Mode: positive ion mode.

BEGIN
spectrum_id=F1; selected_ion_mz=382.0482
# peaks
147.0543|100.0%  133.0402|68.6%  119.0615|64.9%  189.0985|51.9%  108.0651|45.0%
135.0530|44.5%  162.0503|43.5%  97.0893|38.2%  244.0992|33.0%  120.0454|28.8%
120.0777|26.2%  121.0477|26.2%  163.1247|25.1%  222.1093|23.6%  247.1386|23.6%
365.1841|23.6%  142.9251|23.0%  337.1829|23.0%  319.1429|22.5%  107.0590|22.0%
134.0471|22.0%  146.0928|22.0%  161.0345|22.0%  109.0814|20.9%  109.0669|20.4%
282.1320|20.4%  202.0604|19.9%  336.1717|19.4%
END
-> Low-mass fragments fit 108.0651 C3H10NO3+. RT = 270 s

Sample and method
Mass spectrometer: maXis
Run details: run type: standard; material: natural product library compound MLS001049111; method: Bruker maXis qTOF, positive ESI, C18 reversed phase LC-MS/MS
Project: NIH Natural Products Library
